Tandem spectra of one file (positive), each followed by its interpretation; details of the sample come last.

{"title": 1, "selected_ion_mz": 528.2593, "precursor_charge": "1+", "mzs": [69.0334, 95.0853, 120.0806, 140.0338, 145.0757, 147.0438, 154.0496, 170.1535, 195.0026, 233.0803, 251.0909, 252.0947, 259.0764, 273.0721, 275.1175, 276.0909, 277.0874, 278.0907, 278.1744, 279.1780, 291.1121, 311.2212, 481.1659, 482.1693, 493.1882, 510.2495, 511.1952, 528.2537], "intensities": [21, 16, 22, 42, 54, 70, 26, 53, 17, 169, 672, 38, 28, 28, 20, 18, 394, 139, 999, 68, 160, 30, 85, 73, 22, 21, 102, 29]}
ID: Fragments with one fitting formula: 170.1535 C10H20NO+, 145.0757 C9H9N2+. No formula scored well. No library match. It comes off at 354 s.

{"title": 2, "selected_ion_mz": 775.4131, "precursor_charge": "1+", "mzs": [107.0489, 111.0802, 136.0755, 149.1322, 162.0546, 164.1069, 167.1428, 179.1064, 193.1221, 204.0652, 207.1378, 216.0652, 217.1219, 221.1534, 230.0807, 235.1324, 236.1353, 248.0549, 253.1424, 266.1748, 282.1123, 296.1274, 298.1429, 342.2055, 352.1898, 353.1932, 370.2004, 371.2041], "intensities": [106, 123, 588, 64, 56, 57, 174, 138, 94, 161, 76, 139, 138, 97, 118, 546, 57, 138, 54, 71, 74, 105, 134, 286, 999, 137, 806, 116], "assignment": ["C7H7O+", "C7H11O+", "C8H10NO+", "C11H17+", "C9H8NO2+", "C10H14NO+", "C11H19O+", "C11H15O2+", "C12H17O2+", "C11H10NO3+", "C13H19O2+", "C12H10NO3+", "C14H17O2+", "C14H21O2+", "C13H12NO3+", "C14H19O3+", "", "C12H10NO5+", "C14H21O4+", "C15H24NO3+", "C17H16NO3+", "C18H18NO3+", "C18H20NO3+", "C21H28NO3+", "C22H26NO3+", "", "C22H28NO4+", ""]}
ID: Tentative composition C44H59N2O10+. This ion alone may not settle the call. (p = 0.61). It comes off at 352 s.

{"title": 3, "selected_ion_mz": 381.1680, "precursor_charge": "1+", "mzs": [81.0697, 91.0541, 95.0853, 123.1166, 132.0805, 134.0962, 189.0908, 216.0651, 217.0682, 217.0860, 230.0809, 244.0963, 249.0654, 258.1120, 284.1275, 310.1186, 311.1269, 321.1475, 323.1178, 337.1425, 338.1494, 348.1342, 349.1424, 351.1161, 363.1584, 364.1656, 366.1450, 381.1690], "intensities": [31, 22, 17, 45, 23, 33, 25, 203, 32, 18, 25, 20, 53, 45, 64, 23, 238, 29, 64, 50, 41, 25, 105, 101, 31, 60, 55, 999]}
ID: Precursor loses H2O to 363.1584, CH4O to 349.1424, C2H4O2 to 321.1475. Formula candidates: C15H29N2O7S+ (score 0.72, explains 84%). The first would be C15H28N2O7S as [M+H]+. Assuming C15H29N2O7S+: peaks explained: 363.1584 C15H27N2O6S+, 349.1424 C14H25N2O6S+, 337.1425 C13H25N2O6S+, 321.1475 C13H25N2O5S+, 311.1269 C11H23N2O6S+, 244.0963 C14H14NO3+, 230.0809 C13H12NO3+, 217.0860 C13H13O3+, 216.0651 C12H10NO3+, 189.0908 C12H13O2+, 134.0962 C9H12N+, 132.0805 C9H10N+, 123.1166 C9H15+, 95.0853 C7H11+, 91.0541 C7H7+, 81.0697 C6H9+. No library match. It comes off at 352 s.

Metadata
Species named by the depositors: Alternaria
MS platform: Q Exactive
Material: fungal culture extract
Extract: ethyl acetate
Time: 3 weeks
Method: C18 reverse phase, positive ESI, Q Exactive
Project: Chemical and Genetic Fungal Diversity
Accession: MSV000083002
